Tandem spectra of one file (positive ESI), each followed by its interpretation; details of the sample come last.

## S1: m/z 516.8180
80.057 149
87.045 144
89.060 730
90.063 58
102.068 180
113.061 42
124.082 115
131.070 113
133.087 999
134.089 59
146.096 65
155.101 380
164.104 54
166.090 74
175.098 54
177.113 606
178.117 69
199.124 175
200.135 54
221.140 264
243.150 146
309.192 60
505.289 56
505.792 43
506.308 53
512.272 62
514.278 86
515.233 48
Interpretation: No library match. Formula: undetermined. Small ions: 146.096 C10H12N+, 89.060 C4H9O2+, 87.045 C4H7O2+. Possible markers: 89.060 (polyethylene glycol unit). Retention 209 s.

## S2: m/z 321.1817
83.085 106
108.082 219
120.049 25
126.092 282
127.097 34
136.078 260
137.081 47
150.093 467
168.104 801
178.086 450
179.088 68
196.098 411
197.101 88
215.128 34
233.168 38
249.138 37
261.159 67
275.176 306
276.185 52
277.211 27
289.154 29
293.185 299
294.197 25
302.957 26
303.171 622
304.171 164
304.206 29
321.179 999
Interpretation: Tentative composition C17H25N2O4+. A better scan would help confirm this. Retention 209 s.

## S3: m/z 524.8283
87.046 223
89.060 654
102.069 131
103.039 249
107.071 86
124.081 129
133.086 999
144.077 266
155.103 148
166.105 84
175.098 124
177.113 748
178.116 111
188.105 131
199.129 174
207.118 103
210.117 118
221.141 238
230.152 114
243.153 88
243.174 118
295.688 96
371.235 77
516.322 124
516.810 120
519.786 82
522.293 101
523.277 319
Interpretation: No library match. Formula: undetermined. Small ions: 103.039 C4H7O3+, 89.060 C4H9O2+. Possible markers: 89.060 (polyethylene glycol unit). Retention 210 s.

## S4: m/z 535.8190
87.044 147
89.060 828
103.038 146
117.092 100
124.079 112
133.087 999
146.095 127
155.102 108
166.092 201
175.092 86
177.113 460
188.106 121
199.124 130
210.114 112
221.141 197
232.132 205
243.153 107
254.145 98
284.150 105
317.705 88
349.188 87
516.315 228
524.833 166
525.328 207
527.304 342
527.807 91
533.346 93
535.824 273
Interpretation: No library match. Formula: undetermined. Small ions: 117.092 C6H13O2+, 103.038 C4H7O3+, 89.060 C4H9O2+, 87.044 C4H7O2+. Possible markers: 89.060 (polyethylene glycol unit). Retention 210 s.

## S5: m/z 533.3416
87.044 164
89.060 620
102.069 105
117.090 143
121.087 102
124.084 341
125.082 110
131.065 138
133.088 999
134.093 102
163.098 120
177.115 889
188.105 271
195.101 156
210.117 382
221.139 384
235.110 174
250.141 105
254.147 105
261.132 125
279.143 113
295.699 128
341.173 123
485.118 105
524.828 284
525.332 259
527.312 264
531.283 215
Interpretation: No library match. Formula: undetermined. Small ions: 89.060 C4H9O2+, 87.044 C4H7O2+. Possible markers: 89.060 (polyethylene glycol unit). Retention 210 s.

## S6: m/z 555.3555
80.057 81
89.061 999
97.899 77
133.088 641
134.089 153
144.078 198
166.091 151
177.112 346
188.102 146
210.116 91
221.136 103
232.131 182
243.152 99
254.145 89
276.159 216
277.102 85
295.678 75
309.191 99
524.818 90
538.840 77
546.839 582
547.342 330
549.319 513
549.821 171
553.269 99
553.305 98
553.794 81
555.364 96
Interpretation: Tentative composition C30H51O9+. A better scan would help confirm this. Some main peaks are unassigned, so the spectrum may be mixed. Retention 211 s.

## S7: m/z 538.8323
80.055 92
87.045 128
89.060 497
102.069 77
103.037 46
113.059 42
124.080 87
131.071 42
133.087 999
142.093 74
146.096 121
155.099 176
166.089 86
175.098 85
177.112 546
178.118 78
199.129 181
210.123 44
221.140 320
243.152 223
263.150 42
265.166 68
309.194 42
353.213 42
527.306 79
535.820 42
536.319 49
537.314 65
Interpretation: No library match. Formula: undetermined. Small ions: 146.096 C10H12N+, 89.060 C4H9O2+. Possible markers: 89.060 (polyethylene glycol unit). Retention 211 s.

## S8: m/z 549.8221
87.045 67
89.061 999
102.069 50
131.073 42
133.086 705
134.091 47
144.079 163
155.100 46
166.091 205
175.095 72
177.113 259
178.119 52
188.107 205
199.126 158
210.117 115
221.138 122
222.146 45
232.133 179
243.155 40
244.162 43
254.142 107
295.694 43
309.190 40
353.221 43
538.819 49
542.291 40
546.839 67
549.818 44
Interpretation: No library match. Formula: undetermined. Small ions: 87.045 C4H7O2+. Retention 211 s.

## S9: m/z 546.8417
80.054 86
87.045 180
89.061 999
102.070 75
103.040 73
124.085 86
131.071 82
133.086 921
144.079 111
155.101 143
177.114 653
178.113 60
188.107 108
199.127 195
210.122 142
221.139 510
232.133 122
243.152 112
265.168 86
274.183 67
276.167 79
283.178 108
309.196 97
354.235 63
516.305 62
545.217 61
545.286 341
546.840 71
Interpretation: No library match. Formula: undetermined. Small ions: 87.045 C4H7O2+. Retention 212 s.

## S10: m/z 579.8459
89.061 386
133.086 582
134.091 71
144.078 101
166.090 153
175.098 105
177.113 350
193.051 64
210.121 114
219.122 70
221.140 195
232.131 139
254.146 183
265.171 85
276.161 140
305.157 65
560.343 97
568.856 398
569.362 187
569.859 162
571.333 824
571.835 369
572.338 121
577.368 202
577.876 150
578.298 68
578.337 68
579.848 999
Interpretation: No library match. Formula: undetermined. Retention 213 s.

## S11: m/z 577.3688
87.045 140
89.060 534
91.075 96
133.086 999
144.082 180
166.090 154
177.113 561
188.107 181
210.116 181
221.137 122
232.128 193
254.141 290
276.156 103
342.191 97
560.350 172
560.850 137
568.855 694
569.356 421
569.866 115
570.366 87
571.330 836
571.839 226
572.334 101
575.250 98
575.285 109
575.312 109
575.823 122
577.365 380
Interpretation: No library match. Formula: undetermined. Small ions: 91.075 C4H11O2+, 89.060 C4H9O2+, 87.045 C4H7O2+. Possible markers: 89.060 (polyethylene glycol unit). Retention 213 s.

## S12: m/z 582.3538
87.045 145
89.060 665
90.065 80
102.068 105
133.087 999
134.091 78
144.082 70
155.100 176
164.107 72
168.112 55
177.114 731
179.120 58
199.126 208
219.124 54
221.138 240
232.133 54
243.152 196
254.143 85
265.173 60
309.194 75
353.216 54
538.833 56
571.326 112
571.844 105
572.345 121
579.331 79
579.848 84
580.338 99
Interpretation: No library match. Formula: undetermined. Small ions: 168.112 C8H14N3O+, 89.060 C4H9O2+, 87.045 C4H7O2+. Possible markers: 89.060 (polyethylene glycol unit). Retention 215 s.

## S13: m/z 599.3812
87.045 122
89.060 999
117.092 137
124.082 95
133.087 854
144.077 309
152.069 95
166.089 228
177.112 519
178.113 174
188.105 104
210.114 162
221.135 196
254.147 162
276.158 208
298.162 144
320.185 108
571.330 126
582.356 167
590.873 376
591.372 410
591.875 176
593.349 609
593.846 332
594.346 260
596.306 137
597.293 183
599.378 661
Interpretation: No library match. Formula: undetermined. Neutral losses: NH3 to 582.356. Small ions: 117.092 C6H13O2+, 89.060 C4H9O2+. Possible markers: 89.060 (polyethylene glycol unit). Retention 215 s.

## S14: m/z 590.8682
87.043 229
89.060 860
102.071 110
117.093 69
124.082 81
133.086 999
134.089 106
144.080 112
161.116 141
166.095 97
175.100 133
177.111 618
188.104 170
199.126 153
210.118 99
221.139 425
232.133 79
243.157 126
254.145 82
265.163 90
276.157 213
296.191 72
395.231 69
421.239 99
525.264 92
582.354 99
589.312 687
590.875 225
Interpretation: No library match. Formula: undetermined. Small ions: 144.080 C10H10N+, 89.060 C4H9O2+. Possible markers: 89.060 (polyethylene glycol unit). Retention 216 s.

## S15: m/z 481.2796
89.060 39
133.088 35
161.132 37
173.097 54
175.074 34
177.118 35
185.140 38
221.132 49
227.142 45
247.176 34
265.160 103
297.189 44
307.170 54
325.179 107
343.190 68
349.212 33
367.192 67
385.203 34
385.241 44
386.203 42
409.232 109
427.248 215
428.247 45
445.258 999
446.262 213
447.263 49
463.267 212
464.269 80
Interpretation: Tentative composition C26H41O8+. (p = 0.64). Retention 216 s.
Peak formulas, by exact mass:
- 173.097 C12H13O+
- 221.132 C17H17+
- 227.142 C16H19O+
- 297.189 C13H29O7+ (loss of C13H12O)
- 427.248 C26H35O5+ (loss of 3 H2O)
- 445.258 C26H37O6+ (loss of 2 H2O)
- 463.267 C26H39O7+ (loss of H2O)

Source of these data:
Sample origin: Homo sapiens
Mass spectrometer: maXis impact HD
Study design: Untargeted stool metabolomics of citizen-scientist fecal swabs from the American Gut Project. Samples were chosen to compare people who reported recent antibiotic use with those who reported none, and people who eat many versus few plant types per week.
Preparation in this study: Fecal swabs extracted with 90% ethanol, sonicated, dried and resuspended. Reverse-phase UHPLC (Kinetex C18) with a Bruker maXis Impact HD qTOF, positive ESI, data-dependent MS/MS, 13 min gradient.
Material: stool (fecal swab)
Method: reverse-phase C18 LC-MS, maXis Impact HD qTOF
Extract: 90% ethanol-water
Project: American Gut Phase 1 - Metabolomics
MassIVE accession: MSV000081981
